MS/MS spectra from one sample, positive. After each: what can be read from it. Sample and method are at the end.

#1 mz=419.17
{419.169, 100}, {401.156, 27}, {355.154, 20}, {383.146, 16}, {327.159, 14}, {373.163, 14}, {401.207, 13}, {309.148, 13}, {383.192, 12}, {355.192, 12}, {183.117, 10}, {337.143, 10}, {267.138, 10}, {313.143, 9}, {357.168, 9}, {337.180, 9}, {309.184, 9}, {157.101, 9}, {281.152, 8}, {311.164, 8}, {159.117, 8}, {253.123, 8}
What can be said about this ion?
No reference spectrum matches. No formula scored well. Small ions: 159.117 C12H15+. RT 351 s.

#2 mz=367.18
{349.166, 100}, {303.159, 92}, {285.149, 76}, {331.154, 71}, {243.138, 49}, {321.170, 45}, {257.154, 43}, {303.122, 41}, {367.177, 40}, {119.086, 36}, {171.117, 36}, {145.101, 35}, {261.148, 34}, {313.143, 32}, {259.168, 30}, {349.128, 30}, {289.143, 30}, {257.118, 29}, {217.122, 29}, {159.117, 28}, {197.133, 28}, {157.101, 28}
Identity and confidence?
Likely calcium adduct ion: CaC18H31O5+. Estimated probability 0.54. RT 363 s.

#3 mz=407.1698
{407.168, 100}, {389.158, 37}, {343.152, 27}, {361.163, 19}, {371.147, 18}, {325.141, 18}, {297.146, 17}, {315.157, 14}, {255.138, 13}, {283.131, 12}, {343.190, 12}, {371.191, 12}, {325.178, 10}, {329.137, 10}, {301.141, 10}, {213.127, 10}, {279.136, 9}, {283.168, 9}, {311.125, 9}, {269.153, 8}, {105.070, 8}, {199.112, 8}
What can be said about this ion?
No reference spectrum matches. No formula scored well. Small ions: 105.070 C8H9+. RT 353 s.

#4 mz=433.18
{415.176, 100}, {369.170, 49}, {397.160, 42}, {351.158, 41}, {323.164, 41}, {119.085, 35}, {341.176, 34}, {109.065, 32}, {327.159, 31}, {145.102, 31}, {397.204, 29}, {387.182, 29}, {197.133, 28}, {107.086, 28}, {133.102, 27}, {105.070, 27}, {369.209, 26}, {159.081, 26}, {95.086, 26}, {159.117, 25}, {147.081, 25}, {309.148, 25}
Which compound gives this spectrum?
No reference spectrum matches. No formula scored well. Small ions: 159.117 C12H15+, 133.102 C10H13+, 119.085 C9H11+, 109.065 C7H9O+, 107.086 C8H11+, 105.070 C8H9+, 95.086 C7H11+. RT 354 s.

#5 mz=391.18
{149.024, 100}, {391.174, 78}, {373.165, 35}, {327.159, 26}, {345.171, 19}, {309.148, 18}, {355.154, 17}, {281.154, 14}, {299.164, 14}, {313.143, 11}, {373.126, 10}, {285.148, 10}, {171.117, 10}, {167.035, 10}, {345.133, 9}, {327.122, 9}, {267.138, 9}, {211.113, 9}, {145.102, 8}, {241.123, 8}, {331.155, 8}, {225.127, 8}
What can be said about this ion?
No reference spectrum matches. No formula scored well. Small ions: 171.117 C13H15+. RT 349 s.

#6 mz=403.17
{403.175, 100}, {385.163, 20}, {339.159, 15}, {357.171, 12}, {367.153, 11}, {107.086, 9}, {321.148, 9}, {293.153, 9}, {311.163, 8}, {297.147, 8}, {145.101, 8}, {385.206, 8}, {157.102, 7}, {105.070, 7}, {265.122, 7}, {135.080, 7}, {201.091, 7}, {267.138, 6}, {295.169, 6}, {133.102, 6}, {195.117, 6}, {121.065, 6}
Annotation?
Likely calcium adduct ion: CaC17H33NO5S+. Estimated probability 0.53. RT 349 s.

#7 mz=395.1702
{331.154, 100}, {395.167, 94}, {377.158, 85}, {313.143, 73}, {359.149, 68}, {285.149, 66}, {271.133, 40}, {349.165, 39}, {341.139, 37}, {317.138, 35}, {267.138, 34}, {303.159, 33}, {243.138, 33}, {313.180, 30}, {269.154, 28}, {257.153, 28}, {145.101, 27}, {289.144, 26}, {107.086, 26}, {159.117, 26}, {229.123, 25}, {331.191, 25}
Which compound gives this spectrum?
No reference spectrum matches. No formula scored well. Small ions: 159.117 C12H15+, 107.086 C8H11+. RT 354 s.

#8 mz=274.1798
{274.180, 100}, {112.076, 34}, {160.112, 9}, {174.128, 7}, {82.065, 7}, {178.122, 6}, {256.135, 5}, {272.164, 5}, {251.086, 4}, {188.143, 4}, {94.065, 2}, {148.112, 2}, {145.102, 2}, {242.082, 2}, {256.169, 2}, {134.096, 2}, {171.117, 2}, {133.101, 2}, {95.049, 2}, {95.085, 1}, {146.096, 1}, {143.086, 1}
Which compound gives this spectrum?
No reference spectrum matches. No formula scored well. Small ions: 174.128 C12H16N+, 171.117 C13H15+, 160.112 C11H14N+, 148.112 C10H14N+, 134.096 C9H12N+, 133.101 C10H13+, 112.076 C6H10NO+, 94.065 C6H8N+, 82.065 C5H8N+. RT 352 s.

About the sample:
Source given for the study: environmental samples
Acquired on: Q Exactive
Study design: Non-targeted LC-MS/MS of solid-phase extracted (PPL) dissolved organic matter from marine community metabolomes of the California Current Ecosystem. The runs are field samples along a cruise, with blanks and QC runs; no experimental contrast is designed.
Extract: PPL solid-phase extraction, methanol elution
Material: seawater dissolved organic matter
Method: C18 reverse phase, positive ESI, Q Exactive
Latitude and longitude as deposited: 34.85 N, 121.50 W
Dataset: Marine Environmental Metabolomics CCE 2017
